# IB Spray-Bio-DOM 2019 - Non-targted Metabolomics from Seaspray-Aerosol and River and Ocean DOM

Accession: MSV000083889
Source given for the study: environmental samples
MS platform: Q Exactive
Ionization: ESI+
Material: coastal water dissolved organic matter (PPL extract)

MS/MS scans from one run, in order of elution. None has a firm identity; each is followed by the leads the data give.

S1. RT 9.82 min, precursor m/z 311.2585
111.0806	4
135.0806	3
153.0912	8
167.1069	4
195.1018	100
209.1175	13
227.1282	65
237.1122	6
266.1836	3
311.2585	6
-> Ion formula C19H35O3+; adduct and structure open. A better scan would help confirm this. Much of the strong signal is not assigned to this ion.

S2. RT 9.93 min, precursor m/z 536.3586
86.0966	5	C5H12N+
104.1071	100	C5H14NO+
132.1021	22	C6H14NO2+
178.1077	6	C7H16NO4+
536.3589	68	C30H50NO7+ (precursor)
-> Ion formula probably C30H50NO7+. This ion alone may not settle the call. (p = 0.77)

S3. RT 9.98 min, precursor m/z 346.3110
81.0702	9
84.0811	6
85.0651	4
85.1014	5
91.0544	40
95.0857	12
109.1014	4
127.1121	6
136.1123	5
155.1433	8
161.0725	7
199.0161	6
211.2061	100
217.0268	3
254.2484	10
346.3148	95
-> Ranked ion formulas (unconfirmed): C23H40NO+ 0.87. Top candidate: [M+H]+ of C23H39NO. Assuming C23H40NO+: assigned ions: 254.2484 C16H32NO+, 211.2061 C14H27O+, 155.1433 C10H19O+, 136.1123 C9H14N+, 127.1121 C8H15O+, 95.0857 C7H11+, 91.0544 C7H7+, 85.1014 C6H13+, 84.0811 C5H10N+, 81.0702 C6H9+. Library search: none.

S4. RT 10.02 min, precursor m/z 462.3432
86.0966	4
104.1071	100	C5H14NO+
132.1021	21	C6H14NO2+
462.3433	86	C24H48NO7+ (precursor)
-> [M+H]+ of C24H47NO7; a weak lead is LDGCC 14:0, CCCCCCCCCCCCCC(=O)OCC(O)COC(OCC[N+](C)(C)C)C(=O)[O-] or something close to it. (p = 0.63).
Chance of each structure for C24H47NO7 [M+H]+: LDGCC 14:0, CCCCCCCCCCCCCC(=O)OCC(O)COC(OCC[N+](C)(C)C)C(=O)[O-] 0.63 | something else 0.37

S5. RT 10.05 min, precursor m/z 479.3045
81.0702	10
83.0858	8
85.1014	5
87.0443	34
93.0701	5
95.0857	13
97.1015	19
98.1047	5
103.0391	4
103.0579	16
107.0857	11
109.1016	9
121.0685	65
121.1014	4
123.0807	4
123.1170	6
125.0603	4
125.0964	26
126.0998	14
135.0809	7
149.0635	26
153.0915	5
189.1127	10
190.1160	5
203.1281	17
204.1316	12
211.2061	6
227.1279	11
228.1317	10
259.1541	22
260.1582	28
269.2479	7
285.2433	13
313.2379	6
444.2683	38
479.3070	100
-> Neutral losses: H2O + NH3 to 444.2683. Low-mass fragments fit 153.0915 C9H13O2+, 135.0809 C9H11O+, 125.0964 C8H13O+, 125.0603 C7H9O2+, 123.1170 C9H15+, 123.0807 C8H11O+, 121.1014 C9H13+, 109.1016 C8H13+, 107.0857 C8H11+, 103.0391 C4H7O3+, 97.1015 C7H13+, 95.0857 C7H11+, 93.0701 C7H9+, 87.0443 C4H7O2+, 85.1014 C6H13+, 83.0858 C6H11+, 81.0702 C6H9+. No formula scored well. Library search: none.

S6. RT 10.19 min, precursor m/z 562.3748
86.0966	5	C5H12N+
104.1071	100	C5H14NO+
132.1021	22	C6H14NO2+
178.1076	5	C7H16NO4+
562.3747	64	C32H52NO7+ (precursor)
-> [M+H]+ of C32H51NO7; a weak lead is LDGCC 22:6, CCC=CCC=CCC=CCC=CCC=CCC=CCCC(=O)OCC(O)COC(OCC[N+](C)(C)C)C(=O)[O-] or something close to it. (p = 0.67).
Chance of each structure for C32H51NO7 [M+H]+: LDGCC 22:6, CCC=CCC=CCC=CCC=CCC=CCC=CCCC(=O)OCC(O)COC(OCC[N+](C)(C)C)C(=O)[O-] 0.67 | CCC=CCC=CCC=CCC=CCC=CCC=CCCC(=O)OC(CO)COC(OCC[N+](C)(C)C)C(=O)[O-] (in silico) 0.03 | something else 0.30

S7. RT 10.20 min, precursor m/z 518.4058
86.0966	4	C5H12N+
104.1072	100	C5H14NO+
132.1021	20	C6H14NO2+
518.4061	92	C28H56NO7+ (precursor)
-> [M+H]+ of C28H55NO7; a weak lead is LDGCC 18:0, CCCCCCCCCCCCCCCCCC(=O)OCC(O)COC(OCC[N+](C)(C)C)C(=O)[O-] or something close to it. (p = 0.61).
Chance of each structure for C28H55NO7 [M+H]+: LDGCC 18:0, CCCCCCCCCCCCCCCCCC(=O)OCC(O)COC(OCC[N+](C)(C)C)C(=O)[O-] 0.61 | something else 0.39

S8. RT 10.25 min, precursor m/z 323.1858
81.0702	20	C6H9+
93.0701	16	C7H9+
95.0857	19	C7H11+
105.0701	11	C8H9+
107.0858	17	C8H11+
109.0648	13	C7H9O+
109.1014	30	C8H13+
115.0392	16	C5H7O3+
119.0857	16	C9H11+
121.1014	18	C9H13+
123.0807	13	C8H11O+
123.1169	14	C9H15+
133.1014	15	C10H13+
137.0965	14	C9H13O+
147.1172	13	C11H15+
151.0394	18	C8H7O3+
165.0915	17	C10H13O2+
179.0343	16	C9H7O4+
179.1070	16	C11H15O2+
189.1275	17	C13H17O+
193.0867	13	C11H13O3+
201.1644	15	C15H21+
203.1437	14	C14H19O+
207.1020	91	C12H15O3+
231.1386	41	C15H19O2+ loss of C3H8O3
235.0969	77	C13H15O4+ loss of C5H12O
239.1281	49	C13H19O4+ loss of C5H8O
245.1908	13	C17H25O+ loss of CH2O4
249.1486	26	C15H21O3+ loss of C3H6O2
263.1650	36	C16H23O3+ loss of C2H4O2
267.1232	41	C14H19O5+ loss of C4H8
287.2010	17
291.1601	100	C17H23O4+ loss of CH4O
291.1949	12
305.2117	15
323.1859	38	C18H27O5+ (precursor)
-> C18H27O5+; most likely C18H26O5 as [M+H]+. No structure assigned. (p = 0.84)
